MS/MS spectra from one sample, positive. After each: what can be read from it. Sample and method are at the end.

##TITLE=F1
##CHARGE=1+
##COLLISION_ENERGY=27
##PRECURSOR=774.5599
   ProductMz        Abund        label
     184.072          100 C5H15NO4P+
     774.560            3 C42H81NO9P+ (precursor)
Result: Probably PC 34:2;O, C42H80NO9P, as [M+H]+. Estimated probability 0.86. It comes off at 9.5 min.

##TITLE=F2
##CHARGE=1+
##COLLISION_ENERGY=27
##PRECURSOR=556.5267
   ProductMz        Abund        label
      89.059            2
     133.085            2
     177.111            1
     216.921            1
     255.230            1  C16H31O2+
     256.262            1  C16H34NO+
     272.257            5 C16H34NO2+
     274.273            1
     279.230            1  C18H31O2+
     283.261           17  C18H35O2+
     300.288           20 C18H38NO2+
     311.292            5  C20H39O2+
     318.299            1 C18H40NO3+
     328.317            1 C20H42NO2+
     494.490            3 C32H64NO2+
     556.526          100 C34H70NO4+ (precursor)
Result: Best ion formula, uncertain: C34H70NO4+. Likely class: Fatty Acyls. Estimated probability 0.73. It comes off at 9.6 min.

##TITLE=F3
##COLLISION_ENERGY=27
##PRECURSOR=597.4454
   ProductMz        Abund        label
     279.230            8
     281.236            3
     315.190            3
     317.206           53 C18H30NaO3+
     319.222          100 C18H32NaO3+
     597.445           44 C36H62NaO5+ (precursor)
Result: Likely formula C36H62O5 ([M+Na]+, ion C36H62NaO5+). Another ion of the same compound would help confirm this. Estimated probability 0.78. It comes off at 9.6 min.

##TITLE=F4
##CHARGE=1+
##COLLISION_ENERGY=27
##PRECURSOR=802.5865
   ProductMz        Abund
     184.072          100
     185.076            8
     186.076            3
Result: Best ion formula, uncertain: C44H83NO9P+. What was isolated is the M+2 isotope of that ion. Estimated probability 0.76. It comes off at 9.6 min.

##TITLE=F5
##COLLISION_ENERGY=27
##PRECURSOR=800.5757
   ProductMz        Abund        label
      86.096            3
     184.072          100 C5H15NO4P+
Result: Best ion formula, uncertain: C44H83NO9P+. Likely class: Glycerophospholipids. Estimated probability 0.88. It comes off at 9.6 min.

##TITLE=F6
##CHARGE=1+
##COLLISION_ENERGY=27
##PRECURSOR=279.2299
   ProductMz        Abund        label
      79.054            6      C6H7+
      80.947            6
      81.070           64      C6H9+
      83.085            4     C6H11+
      91.054            6      C7H7+
      93.069           14      C7H9+
      95.085           68     C7H11+
      97.064            4
      97.101            5     C7H13+
      99.080            3
     105.069            4      C8H9+
     107.085           13     C8H11+
     109.101           27     C8H13+
     111.080            3
     119.085            5     C9H11+
     121.100           14     C9H13+
     123.116           15     C9H15+
     131.085            8    C10H11+
     133.100            8    C10H13+
     135.116           13    C10H15+
     137.132            8    C10H17+
     145.100            5    C11H13+
     147.116            7    C11H15+
     149.022          100
     149.095            5   C10H13O+
     149.131            8    C11H17+
     159.116            4
     163.111            4
     163.147            4    C12H19+
     173.132           11
     187.147            4
     243.209            4    C18H27+
     261.220            4   C18H29O+
     279.230           12 C18H31O2+ (precursor)
Result: Composition C18H31O2+; not identified further. Estimated probability 1.00. It comes off at 9.6 min.

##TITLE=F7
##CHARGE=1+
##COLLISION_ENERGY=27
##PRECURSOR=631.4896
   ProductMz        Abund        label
      81.069           12      C6H9+
      93.070           10      C7H9+
      95.049            4
      95.085           12     C7H11+
      97.101            4
      99.080            7    C6H11O+
     105.069            8      C8H9+
     107.085            9     C8H11+
     109.101            9     C8H13+
     119.085            4     C9H11+
     121.101           12     C9H13+
     123.116            4
     125.095            4
     133.100           10    C10H13+
     135.116           17    C10H15+
     147.116            6    C11H15+
     149.132           11    C11H17+
     151.111           16   C10H15O+
     161.132           12    C12H17+
     171.116            4
     175.147            5    C13H19+
     177.126            5   C12H17O+
     179.142           42   C12H19O+
     206.189           28
     227.199            6  C14H27O2+
     231.209            5    C17H27+
     241.193            6    C18H25+
     259.204            8   C18H27O+
     277.214           99  C18H29O2+
     295.224            6  C18H31O3+
     337.271           72  C21H37O3+
     349.232           19
     351.250           23  C21H35O4+
     472.448           19
     613.479           54  C39H65O5+
     631.486          100 C39H67O6+ (precursor)
Result: Best ion formula, uncertain: C39H67O6+. It comes off at 9.6 min.

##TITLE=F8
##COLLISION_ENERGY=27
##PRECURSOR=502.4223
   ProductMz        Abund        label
      81.070           21      C6H9+
      83.049            5     C5H7O+
      83.085            5     C6H11+
      85.064            4     C5H9O+
      93.070           10      C7H9+
      95.085           26     C7H11+
     105.069            6      C8H9+
     107.085           16     C8H11+
     109.101           36     C8H13+
     111.080            7    C7H11O+
     119.085           11     C9H11+
     121.101           19     C9H13+
     123.116           17     C9H15+
     127.075            4   C7H11O2+
     127.111            6    C8H15O+
     133.100          100    C10H13+
     135.116           13    C10H15+
     137.132            9    C10H17+
     145.100            5    C11H13+
     147.116           10    C11H15+
     149.095           25   C10H13O+
     149.132           15    C11H17+
     153.090            9   C9H13O2+
     159.116            8    C12H15+
     161.131           11    C12H17+
     163.147            6    C12H19+
     171.101           19   C9H15O3+
     173.131            5    C13H17+
     175.147            8    C13H19+
     177.163           14    C13H21+
     187.147            5    C14H19+
     189.111           12
     189.163            5    C14H21+
     201.162            6    C15H21+
     203.178            5    C15H23+
     215.178            5    C16H23+
Result: Likely formula C32H52O3 ([M+NH4]+, ion C32H56NO3+). This scan alone may not settle the call. Estimated probability 0.86. It comes off at 9.6 min.

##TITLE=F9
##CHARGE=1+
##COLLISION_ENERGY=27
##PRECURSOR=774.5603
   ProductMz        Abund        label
     184.072          100 C5H15NO4P+
Result: Probably PC 34:2;O, C42H80NO9P, as [M+H]+. Estimated probability 0.86. It comes off at 9.6 min.

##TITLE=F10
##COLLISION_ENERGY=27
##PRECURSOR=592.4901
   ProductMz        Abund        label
      81.070           28      C6H9+
      83.085            6     C6H11+
      93.069            6      C7H9+
      95.085           37     C7H11+
      99.080           12    C6H11O+
     107.085            6     C8H11+
     109.101           18     C8H13+
     119.085            6     C9H11+
     121.101            8     C9H13+
     123.116           17     C9H15+
     133.100           10    C10H13+
     135.116           13    C10H15+
     137.132           15    C10H17+
     145.100            7    C11H13+
     147.116            8    C11H15+
     149.132           11    C11H17+
     151.111           16   C10H15O+
     151.147            6    C11H19+
     159.116            6    C12H15+
     161.132           18    C12H17+
     163.111           11   C11H15O+
     165.126            5   C11H17O+
     173.131           12    C13H17+
     179.142           12   C12H19O+
     181.121            5  C11H17O2+
     195.137           10  C12H19O2+
     209.152           10  C13H21O2+
     223.168            6  C14H23O2+
     241.194           10    C18H25+
     243.209            7    C18H27+
     259.204           21   C18H27O+
     261.220            7   C18H29O+
     275.198            7  C18H27O2+
     277.214          100  C18H29O2+
     279.230           77  C18H31O2+
     295.225           14  C18H31O3+
Result: Likely formula C36H62O5 ([M+NH4]+, ion C36H66NO5+). Estimated probability 0.85. It comes off at 9.6 min.

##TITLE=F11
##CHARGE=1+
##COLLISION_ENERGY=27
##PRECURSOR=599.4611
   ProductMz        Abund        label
      81.070            1      C6H9+
      95.085            1     C7H11+
     109.101            1     C8H13+
     123.116            1     C9H15+
     133.085            1
     301.212            1
     317.207            5
     318.210            1
     319.222           14
     321.240            1
     599.461          100 C36H64NaO5+ (precursor)
Result: Best ion formula, uncertain: C36H64NaO5+. Another ion of the same compound would help confirm this. Estimated probability 0.82. It comes off at 9.6 min.

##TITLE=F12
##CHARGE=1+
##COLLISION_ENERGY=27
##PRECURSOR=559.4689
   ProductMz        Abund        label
      81.069           84      C6H9+
      83.085           11     C6H11+
      93.069           13      C7H9+
      95.085          100     C7H11+
      97.101           11     C7H13+
     105.069            6      C8H9+
     107.085           20     C8H11+
     109.101           50     C8H13+
     119.085            9     C9H11+
     121.100           21     C9H13+
     123.116           40     C9H15+
     131.085            7    C10H11+
     133.100           15    C10H13+
     135.116           23    C10H15+
     137.132           33    C10H17+
     147.116           11    C11H15+
     149.095            8   C10H13O+
     149.132           16    C11H17+
     151.147           10    C11H19+
     159.116           11    C12H15+
     161.131           13    C12H17+
     163.110            7   C11H15O+
     163.147            9    C12H19+
     173.131           18    C13H17+
     175.147            7    C13H19+
     177.127            8   C12H17O+
     181.121            6  C11H17O2+
     187.147            7    C14H19+
     191.142            7   C13H19O+
     195.137            9  C12H19O2+
     209.152           11  C13H21O2+
     223.168            9  C14H23O2+
     243.209           10    C18H27+
     261.220           13   C18H29O+
     279.230           55  C18H31O2+
     559.470           19 C36H63O4+ (precursor)
Result: Best ion formula, uncertain: C36H63O4+. Estimated probability 0.82. It comes off at 9.6 min.

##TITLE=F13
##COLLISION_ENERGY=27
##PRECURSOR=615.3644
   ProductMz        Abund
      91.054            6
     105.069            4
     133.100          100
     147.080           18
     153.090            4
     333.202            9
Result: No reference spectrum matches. No formula scored well. Low-mass fragments fit 133.100 C10H13+, 91.054 C7H7+. The spectrum may be mixed. It comes off at 9.6 min.

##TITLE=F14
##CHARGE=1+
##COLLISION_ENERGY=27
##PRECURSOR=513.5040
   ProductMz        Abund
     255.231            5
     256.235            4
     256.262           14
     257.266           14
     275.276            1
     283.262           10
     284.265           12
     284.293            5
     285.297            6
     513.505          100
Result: Composition C32H66NO3+; not identified further. What was isolated is the M+1 isotope of that ion. It comes off at 9.6 min.

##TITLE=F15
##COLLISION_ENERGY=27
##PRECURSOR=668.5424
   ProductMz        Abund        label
      81.069            5      C6H9+
      93.069            3
      95.085            8     C7H11+
      97.100            4
     109.101            6     C8H13+
     121.101            8     C9H13+
     125.095            5    C8H13O+
     133.100            3
     135.116            8    C10H15+
     139.111            4
     147.115            4
     149.131            5    C11H17+
     155.105            3
     171.100            3
     189.111            5   C9H17O4+
     227.126            4  C12H19O4+
     229.142            4  C12H21O4+
     249.220            3
     259.203            3
     265.251            6   C18H33O+
     277.215           30  C18H29O2+
     295.225           13  C18H31O3+
     337.272            5  C21H37O3+
     339.263            3
     339.287          100  C21H39O3+
     351.251           12  C21H35O4+
     369.261           35  C21H37O5+
     493.385            6  C30H53O5+
     533.418            5
     615.494            8  C39H67O5+
     633.505           34  C39H69O6+
Result: Best ion formula, uncertain: C39H74NO7+. It comes off at 9.6 min.

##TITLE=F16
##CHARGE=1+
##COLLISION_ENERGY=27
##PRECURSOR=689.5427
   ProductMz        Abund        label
      83.060            9    C4H7N2+
      84.044           15    C4H6NO+
      95.085            4     C7H11+
     101.070           10   C4H9N2O+
     102.054            6   C4H8NO2+
     109.101            3
     121.101            5     C9H13+
     129.065           74  C5H9N2O2+
     130.049          100   C5H8NO3+
     135.116            6    C10H15+
     147.076           67 C5H11N2O3+
     149.132            5    C11H17+
     243.209            6    C18H27+
     261.220           25   C18H29O+
     327.230            4  C22H31O2+
     344.256            4 C22H34NO2+
     390.261            5 C23H36NO4+
     407.288            9 C23H39N2O4+
     409.304            4
     621.443            3
Result: Likely formula C41H72N2O6 ([M+H]+, ion C41H73N2O6+). Estimated probability 0.89. It comes off at 9.6 min.
Possible structures for C41H72N2O6 [M+H]+ (probability): CCCCCCCCC=CCCCCCCCC(=O)OC(C)CCCC=CCC=CCCCCCCCC(=O)NC(CCC(N)=O)C(=O)O (in silico): 0.07; CCCCCC=CCC=CC(CCCCCCC(=O)NC(CCC(N)=O)C(=O)O)OC(=O)CCCCCCCC=CCCCCCCCC (in silico): 0.05; not listed: 0.88

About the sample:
Organism or sample type: Helicoverpa armigera
Acquired on: Thermo Fusion Tribrid Orbitrap
This injection: material: whole larvae; method: positive mode; medium: artificial diet; time: mid response (12-24 h); treatment: artificial diet with rCanPI-7 protease inhibitor; sample source: Mid
Project: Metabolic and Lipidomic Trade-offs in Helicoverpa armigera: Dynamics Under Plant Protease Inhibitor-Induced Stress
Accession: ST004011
